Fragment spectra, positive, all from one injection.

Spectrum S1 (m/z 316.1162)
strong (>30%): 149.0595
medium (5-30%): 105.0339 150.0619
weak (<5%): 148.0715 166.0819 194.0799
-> Best ion formula, uncertain: C17H18NO5+. This scan alone may not settle the call. tR 199 s.

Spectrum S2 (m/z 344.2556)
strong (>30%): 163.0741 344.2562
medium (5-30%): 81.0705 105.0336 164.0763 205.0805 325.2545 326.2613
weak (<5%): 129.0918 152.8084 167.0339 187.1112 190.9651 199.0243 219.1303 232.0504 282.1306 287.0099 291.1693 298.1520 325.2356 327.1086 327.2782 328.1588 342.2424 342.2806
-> The ion is C20H35NNaO2+. This ion alone may not settle the call. tR 360 s.

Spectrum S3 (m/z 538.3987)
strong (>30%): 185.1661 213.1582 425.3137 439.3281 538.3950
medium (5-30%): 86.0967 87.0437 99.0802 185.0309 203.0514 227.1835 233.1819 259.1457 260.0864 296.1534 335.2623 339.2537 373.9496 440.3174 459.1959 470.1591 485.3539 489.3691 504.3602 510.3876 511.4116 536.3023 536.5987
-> Low-mass fragments fit 87.0437 C4H7O2+, 86.0967 C5H12N+. Often a marker: 86.0967 (leucine or isoleucine immonium); isomers are possible. No confident formula. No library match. tR 329 s.

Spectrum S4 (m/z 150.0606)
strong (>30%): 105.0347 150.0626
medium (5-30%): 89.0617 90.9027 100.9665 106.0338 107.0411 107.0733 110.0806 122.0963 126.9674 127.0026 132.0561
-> No confident formula. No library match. tR 363 s.

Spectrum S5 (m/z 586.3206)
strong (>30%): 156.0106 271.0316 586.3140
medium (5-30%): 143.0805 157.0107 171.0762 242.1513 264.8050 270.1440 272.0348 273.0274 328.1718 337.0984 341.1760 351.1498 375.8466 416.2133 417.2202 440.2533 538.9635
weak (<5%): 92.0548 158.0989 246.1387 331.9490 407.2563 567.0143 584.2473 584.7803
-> Ion C25H44N7O9+, likely [M+H]+ of C25H43N7O9; structure open. This scan alone may not settle the call. tR 133 s.

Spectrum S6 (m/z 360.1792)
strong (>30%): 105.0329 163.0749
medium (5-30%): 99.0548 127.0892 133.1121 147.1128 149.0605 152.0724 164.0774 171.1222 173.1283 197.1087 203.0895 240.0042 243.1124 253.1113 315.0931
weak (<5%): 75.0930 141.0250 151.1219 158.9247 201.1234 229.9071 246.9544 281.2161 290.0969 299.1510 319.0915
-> Best ion formula, uncertain: C20H26NO5+. tR 199 s.

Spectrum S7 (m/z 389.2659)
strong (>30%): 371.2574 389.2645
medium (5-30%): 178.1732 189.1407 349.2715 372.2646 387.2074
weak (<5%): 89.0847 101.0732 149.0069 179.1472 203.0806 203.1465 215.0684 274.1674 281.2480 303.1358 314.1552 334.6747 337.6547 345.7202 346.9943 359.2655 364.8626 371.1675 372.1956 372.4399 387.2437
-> Neutral losses: H2O to 371.2574. Tentative formulas, best first: C22H38NaO4+ 0.82. The first would be C22H38O4 as [M+Na]+. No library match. tR 382 s.

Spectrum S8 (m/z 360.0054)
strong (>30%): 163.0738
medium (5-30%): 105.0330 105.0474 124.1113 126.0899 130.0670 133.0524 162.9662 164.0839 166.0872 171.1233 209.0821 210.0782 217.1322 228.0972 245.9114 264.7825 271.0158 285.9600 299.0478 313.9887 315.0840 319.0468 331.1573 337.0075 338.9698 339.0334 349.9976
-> Low-mass fragments fit 124.1113 C8H14N+. No confident formula. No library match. tR 190 s.

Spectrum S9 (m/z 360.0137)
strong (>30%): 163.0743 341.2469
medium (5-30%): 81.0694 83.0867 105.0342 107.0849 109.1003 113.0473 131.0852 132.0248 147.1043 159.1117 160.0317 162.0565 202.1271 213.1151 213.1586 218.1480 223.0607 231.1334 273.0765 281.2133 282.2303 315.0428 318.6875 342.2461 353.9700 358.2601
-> Low-mass fragments fit 131.0852 C10H11+, 107.0849 C8H11+, 81.0694 C6H9+. No confident formula. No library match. tR 251 s.

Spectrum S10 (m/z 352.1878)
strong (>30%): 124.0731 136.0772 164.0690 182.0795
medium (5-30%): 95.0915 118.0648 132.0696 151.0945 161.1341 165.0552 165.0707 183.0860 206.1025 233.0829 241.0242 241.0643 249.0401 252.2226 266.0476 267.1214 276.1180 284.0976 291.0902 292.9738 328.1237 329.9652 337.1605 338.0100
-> Low-mass fragments fit 118.0648 C8H8N+. No confident formula. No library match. tR 203 s.

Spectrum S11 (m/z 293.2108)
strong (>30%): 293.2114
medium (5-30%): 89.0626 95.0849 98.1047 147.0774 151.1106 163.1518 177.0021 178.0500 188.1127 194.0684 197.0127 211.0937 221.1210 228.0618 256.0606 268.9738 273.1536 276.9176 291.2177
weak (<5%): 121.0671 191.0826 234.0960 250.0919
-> The ion is C18H29O3+. This scan alone may not settle the call. tR 332 s.

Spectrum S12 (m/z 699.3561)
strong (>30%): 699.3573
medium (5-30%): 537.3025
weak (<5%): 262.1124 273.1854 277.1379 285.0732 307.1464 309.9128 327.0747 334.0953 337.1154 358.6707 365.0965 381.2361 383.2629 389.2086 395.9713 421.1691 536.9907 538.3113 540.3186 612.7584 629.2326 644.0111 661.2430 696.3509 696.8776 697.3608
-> Neutral losses: C6H10O5 to 537.3025. Best ion formula, uncertain: C33H56NaO14+. tR 306 s.

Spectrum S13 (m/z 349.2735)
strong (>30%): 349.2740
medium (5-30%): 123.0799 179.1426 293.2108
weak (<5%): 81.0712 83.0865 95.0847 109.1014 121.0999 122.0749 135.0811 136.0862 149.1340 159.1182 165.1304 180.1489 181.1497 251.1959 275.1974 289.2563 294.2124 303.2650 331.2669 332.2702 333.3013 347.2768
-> Neutral losses: C4H8 to 293.2108. Ion C22H37O3+, likely [M+H]+ of C22H36O3; structure open. tR 382 s.
Possible structures for C22H36O3 [M+H]+ (probability): CCCC=Cc1oc(CCCCCCCCCCC(=O)O)c(C)c1C: 41%; none of these: 59%

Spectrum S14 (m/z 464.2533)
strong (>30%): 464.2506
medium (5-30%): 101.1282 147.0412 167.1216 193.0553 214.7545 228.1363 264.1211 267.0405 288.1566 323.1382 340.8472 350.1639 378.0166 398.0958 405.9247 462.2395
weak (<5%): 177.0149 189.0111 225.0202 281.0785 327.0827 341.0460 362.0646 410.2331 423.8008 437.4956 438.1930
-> The ion is C25H35N3NaO4+. This ion alone may not settle the call. tR 153 s.

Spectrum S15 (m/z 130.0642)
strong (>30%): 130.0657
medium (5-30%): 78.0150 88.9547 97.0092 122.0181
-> The ion is C9H8N+. This scan alone may not settle the call. tR 201 s.

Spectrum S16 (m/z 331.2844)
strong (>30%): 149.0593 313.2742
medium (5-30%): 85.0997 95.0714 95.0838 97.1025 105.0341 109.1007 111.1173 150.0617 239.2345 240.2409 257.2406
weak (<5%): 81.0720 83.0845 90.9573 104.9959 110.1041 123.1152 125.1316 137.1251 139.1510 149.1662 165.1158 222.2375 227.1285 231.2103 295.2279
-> Neutral losses: H2O to 313.2742. The ion is C19H39O4+. This scan alone may not settle the call. tR 339 s.

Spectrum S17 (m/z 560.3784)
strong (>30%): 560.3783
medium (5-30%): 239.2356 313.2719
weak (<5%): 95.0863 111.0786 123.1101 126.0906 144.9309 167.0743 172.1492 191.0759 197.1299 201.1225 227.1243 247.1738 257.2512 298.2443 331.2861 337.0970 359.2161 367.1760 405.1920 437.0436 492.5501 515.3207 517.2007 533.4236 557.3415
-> Neutral losses: C2H7N to 515.3207. Low-mass fragments fit 95.0863 C7H11+. No confident formula. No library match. tR 329 s.

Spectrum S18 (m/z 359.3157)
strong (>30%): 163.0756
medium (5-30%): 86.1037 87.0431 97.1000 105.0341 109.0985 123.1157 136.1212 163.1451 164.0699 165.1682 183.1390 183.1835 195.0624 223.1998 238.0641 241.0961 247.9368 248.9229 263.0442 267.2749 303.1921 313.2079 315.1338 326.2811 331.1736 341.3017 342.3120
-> The ion is C21H43O4+. tR 372 s.

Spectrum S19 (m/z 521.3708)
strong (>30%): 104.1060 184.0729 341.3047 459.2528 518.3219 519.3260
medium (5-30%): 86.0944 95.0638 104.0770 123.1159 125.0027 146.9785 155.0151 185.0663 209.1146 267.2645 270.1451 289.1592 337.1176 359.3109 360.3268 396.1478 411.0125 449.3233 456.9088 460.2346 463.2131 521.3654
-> Best ion formula, uncertain: C26H54N2O6P+. tR 372 s.

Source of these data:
Species: Homo sapiens
MS platform: impact
Preparation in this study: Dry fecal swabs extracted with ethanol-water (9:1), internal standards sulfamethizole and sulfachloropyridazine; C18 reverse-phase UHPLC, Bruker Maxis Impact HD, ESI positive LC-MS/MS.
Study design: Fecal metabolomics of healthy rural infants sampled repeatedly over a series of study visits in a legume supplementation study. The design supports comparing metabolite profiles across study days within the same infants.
Extract: ethanol-water (9:1)
Material: feces
Time: day 18
Method: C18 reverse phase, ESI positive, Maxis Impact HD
Clinical group: healthy
Dataset: Malawi Legume Study
Tags: Stool, metabolomics
